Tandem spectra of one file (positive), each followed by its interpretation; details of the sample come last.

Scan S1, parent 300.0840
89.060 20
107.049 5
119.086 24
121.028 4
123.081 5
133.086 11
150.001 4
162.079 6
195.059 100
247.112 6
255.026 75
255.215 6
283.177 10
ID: Precursor loses C2H7N to 255.026. Fragments with one fitting formula: 119.086 C9H11+, 89.060 C4H9O2+. Formula: undetermined. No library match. tR 4.1 min.

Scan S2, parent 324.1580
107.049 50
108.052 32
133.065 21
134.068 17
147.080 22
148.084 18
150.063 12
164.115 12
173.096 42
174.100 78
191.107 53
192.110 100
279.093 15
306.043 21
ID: Formula: undetermined. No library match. tR 4.1 min.

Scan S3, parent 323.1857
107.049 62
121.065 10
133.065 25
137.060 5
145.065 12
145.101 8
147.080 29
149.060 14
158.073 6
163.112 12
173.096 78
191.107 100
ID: Likely formula C18H26O5 ([M+H]+, ion C18H27O5+). tR 4.1 min.

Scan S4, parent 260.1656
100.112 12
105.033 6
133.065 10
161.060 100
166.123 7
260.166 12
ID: Fragment formulas: 161.060 C10H9O2+, 133.065 C9H9O+, 100.112 C6H14N+. Tentative composition C16H22NO2+. tR 4.1 min.

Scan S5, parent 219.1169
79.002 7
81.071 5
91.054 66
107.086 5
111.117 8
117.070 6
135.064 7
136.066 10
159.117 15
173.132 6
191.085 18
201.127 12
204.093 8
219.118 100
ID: Precursor loses C2H4 to 191.085. Tentative composition C17H15+. This spectrum alone may not be enough to confirm it. tR 4.2 min.

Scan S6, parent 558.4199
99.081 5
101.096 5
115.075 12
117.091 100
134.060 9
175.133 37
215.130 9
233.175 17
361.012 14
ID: Peaks explained: 233.175 C12H25O4+, 175.133 C9H19O3+, 117.091 C6H13O2+, 115.075 C6H11O2+, 101.096 C6H13O+, 99.081 C6H11O+. Tentatively PPG (9), CC(O)COC(C)COC(C)COC(C)COC(C)COC(C)COC(C)COC(C)COC(C)CO (C27H56O10, [M+NH4]+). Class: Organooxygen compounds. tR 4.2 min.
Possible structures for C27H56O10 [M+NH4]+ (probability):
PPG (9), CC(O)COC(C)COC(C)COC(C)COC(C)COC(C)COC(C)COC(C)COC(C)CO 65%
other 35%

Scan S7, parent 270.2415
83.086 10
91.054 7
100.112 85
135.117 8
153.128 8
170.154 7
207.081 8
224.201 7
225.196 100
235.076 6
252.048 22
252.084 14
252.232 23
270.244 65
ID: Fragment formulas: 252.232 C16H30NO+, 153.128 C10H17O+, 135.117 C10H15+, 100.112 C6H14N+, 91.054 C7H7+, 83.086 C6H11+. The ion is C16H32NO2+. tR 4.2 min.

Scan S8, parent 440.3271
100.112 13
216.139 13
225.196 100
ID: Main product ions: 225.196 C13H25N2O+, 216.139 C14H18NO+, 100.112 C6H14N+. Tentative composition C27H42N3O2+. tR 4.2 min.

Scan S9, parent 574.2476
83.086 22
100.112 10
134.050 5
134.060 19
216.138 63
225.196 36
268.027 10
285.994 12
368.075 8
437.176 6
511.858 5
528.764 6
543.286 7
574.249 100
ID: Fragments with one fitting formula: 100.112 C6H14N+, 83.086 C6H11+. Formula: undetermined. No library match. tR 4.2 min.

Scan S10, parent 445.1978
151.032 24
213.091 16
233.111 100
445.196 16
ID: Formula: undetermined. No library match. tR 4.2 min.

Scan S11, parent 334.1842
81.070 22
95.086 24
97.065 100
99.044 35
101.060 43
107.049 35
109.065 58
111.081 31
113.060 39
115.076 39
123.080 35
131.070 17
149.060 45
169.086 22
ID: Fragment formulas: 149.060 C9H9O2+, 109.065 C7H9O+, 101.060 C5H9O2+, 97.065 C6H9O+. Likely formula C15H24O7 ([M+NH4]+, ion C15H28NO7+). tR 4.3 min.

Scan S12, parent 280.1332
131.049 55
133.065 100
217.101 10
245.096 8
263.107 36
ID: Precursor loses NH3 to 263.107. Tentative composition C18H18NO2+. tR 4.3 min.

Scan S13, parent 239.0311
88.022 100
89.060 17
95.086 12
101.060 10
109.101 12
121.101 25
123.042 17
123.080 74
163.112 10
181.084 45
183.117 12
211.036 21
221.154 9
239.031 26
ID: Precursor loses CO to 211.036. Fragments with one fitting formula: 89.060 C4H9O2+. Formula: undetermined. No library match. tR 4.3 min.

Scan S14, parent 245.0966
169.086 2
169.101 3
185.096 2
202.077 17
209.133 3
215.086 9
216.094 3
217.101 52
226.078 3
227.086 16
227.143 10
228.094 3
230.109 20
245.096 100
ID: Precursor loses H2O to 227.086, CO to 217.101, CH2O to 215.086. Peaks explained: 227.086 C18H11+, 217.101 C17H13+, 215.086 C17H11+. Likely formula C18H12O ([M+H]+, ion C18H13O+). tR 4.3 min.

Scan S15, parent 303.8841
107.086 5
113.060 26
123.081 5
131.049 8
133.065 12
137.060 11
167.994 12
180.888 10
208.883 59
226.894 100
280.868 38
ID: Reads as inorganic or metal-containing ion. tR 4.3 min.

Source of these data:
Sample origin: Marinobacter
Mass spectrometer: Q Exactive
Preparation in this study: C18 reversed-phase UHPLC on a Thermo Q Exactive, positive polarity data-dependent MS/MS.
Treatment: iron 3 mM
Study: Bacterial inhibitory zone exp 20190118
Keywords: bacteria
